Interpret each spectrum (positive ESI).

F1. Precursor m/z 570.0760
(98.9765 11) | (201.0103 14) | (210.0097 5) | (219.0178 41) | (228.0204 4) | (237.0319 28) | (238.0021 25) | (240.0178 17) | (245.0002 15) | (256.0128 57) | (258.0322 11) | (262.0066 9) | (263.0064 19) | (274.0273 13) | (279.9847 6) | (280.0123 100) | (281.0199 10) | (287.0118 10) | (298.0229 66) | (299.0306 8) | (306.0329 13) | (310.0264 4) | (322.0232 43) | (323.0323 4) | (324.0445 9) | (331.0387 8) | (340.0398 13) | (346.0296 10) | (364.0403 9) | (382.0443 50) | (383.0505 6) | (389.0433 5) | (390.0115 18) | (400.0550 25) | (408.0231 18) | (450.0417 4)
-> Losses from the precursor: C6H10O5 to 408.0231, C6H12O6 to 390.0115. No formula scored well. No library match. Elutes at 43 s.

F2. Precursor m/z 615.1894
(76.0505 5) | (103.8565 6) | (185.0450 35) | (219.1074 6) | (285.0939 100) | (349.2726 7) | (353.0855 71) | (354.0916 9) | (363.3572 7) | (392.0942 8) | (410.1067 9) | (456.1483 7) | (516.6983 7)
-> C25H36NaO16+; most likely C25H36O16 as [M+Na]+. No structure assigned. Elutes at 66 s.
Assigned peaks: 285.0939: C11H18NaO7+; 185.0450: C8H9O5+

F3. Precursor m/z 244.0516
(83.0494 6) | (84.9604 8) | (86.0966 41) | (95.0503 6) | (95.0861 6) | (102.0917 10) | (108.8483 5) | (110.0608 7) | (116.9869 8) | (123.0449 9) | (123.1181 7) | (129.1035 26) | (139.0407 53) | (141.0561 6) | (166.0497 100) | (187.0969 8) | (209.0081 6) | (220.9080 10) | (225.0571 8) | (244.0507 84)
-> No formula scored well. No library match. Elutes at 84 s.

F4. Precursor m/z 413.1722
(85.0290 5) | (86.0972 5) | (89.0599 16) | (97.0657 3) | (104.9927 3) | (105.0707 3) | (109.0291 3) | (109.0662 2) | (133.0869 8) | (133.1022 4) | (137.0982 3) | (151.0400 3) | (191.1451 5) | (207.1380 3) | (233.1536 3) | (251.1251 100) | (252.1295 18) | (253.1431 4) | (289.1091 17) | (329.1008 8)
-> Fragments with one fitting formula: 133.0869 C6H13O3+, 89.0599 C4H9O2+, 85.0290 C4H5O2+. No formula scored well. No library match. Elutes at 161 s.

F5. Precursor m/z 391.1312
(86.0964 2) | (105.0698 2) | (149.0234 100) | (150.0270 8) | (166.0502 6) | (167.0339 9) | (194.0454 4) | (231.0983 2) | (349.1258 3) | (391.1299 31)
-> Tentative formulas, best first: C19H23N2O5S+ (score 0.15, explains 94%). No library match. Elutes at 165 s.

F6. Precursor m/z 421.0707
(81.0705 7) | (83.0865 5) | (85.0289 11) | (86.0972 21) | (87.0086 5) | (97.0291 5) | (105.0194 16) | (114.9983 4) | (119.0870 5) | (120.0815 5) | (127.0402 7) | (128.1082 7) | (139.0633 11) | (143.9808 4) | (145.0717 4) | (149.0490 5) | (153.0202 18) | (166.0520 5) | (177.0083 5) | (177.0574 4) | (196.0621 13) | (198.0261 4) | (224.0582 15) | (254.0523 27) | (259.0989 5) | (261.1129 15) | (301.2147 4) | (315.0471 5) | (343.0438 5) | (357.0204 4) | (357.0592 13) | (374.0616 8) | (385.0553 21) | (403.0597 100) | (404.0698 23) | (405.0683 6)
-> Losses from the precursor: H2O to 403.0597. Tentative formulas, best first: C18H17N2O8S+ (score 0.58, explains 75%). Top candidate: [M+H]+ of C18H16N2O8S. Under C18H17N2O8S+: fragment formulas: 403.0597 C18H15N2O7S+, 357.0592 C18H13O8+, 343.0438 C17H11O8+, 261.1129 C15H17O4+, 120.0815 C8H10N+, 97.0291 C5H5O2+, 87.0086 C3H3O3+, 85.0289 C4H5O2+, 83.0865 C6H11+, 81.0705 C6H9+. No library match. Elutes at 172 s.

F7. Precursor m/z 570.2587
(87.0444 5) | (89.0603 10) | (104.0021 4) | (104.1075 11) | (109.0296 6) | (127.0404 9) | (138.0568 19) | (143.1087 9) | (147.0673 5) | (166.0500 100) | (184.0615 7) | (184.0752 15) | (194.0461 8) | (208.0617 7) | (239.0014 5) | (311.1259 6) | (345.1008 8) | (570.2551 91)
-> Fragments with one fitting formula: 104.1075 C5H14NO+, 89.0603 C4H9O2+. No formula scored well. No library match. Elutes at 190 s.

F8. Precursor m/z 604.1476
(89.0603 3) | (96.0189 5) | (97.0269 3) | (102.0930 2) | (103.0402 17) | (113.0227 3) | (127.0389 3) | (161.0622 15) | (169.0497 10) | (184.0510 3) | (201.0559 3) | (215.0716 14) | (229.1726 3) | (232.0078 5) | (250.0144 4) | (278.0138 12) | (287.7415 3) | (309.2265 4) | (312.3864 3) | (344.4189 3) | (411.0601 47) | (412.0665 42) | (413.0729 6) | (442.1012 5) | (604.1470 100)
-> Fragments with one fitting formula: 113.0227 C5H5O3+, 96.0189 C3H2N3O+, 89.0603 C4H9O2+. Tentative formulas, best first: C26H31NNaO12S+ (score 0.09, explains 91%). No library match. Elutes at 199 s.

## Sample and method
Organism: Zea mays with Bacillus subtilis
MS platform: Q-Exactive
Preparation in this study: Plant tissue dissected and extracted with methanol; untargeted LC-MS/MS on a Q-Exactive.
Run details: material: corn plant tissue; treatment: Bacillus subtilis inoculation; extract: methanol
Data set: Corn-Bacillus Interaction V
